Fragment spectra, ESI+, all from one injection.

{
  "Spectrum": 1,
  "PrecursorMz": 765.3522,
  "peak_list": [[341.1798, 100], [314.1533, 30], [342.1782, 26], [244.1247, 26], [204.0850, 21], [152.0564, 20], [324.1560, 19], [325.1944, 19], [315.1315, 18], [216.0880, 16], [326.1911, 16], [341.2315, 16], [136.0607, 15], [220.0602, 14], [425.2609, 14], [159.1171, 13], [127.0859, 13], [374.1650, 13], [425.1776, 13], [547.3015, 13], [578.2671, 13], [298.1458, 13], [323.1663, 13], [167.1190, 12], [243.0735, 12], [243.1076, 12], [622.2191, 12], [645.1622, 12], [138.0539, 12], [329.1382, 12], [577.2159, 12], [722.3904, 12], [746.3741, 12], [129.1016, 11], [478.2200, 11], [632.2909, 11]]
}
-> Small ions: 167.1190 C9H15N2O+, 159.1171 C12H15+. Elutes at 2.7 min.

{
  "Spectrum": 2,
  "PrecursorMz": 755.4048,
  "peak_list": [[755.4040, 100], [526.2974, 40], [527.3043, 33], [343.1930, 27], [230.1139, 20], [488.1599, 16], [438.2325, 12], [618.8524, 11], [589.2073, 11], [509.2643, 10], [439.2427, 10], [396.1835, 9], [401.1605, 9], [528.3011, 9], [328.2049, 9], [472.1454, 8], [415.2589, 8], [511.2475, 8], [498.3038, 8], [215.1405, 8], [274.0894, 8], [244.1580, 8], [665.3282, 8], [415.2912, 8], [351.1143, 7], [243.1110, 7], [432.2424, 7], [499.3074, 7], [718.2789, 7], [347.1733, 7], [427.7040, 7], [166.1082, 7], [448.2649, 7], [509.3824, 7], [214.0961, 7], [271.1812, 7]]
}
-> Unknown. Elutes at 3.1 min.

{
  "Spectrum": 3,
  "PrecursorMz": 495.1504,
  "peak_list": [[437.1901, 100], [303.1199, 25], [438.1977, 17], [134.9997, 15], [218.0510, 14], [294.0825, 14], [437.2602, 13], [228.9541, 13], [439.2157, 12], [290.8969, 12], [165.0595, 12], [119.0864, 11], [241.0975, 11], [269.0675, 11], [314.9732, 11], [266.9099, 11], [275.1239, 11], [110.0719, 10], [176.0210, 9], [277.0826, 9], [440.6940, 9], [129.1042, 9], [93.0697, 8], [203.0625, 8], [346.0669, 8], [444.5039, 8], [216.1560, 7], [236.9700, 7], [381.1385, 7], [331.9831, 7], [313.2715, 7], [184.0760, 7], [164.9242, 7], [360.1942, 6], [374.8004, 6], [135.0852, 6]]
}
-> Small ions: 119.0864 C9H11+, 93.0697 C7H9+. Elutes at 6.1 min.

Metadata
Species: Homo sapiens
Instrument: maXis
Sample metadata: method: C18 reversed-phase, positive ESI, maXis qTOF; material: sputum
Dataset: Cross Sectional CF Sputum Samples
MassIVE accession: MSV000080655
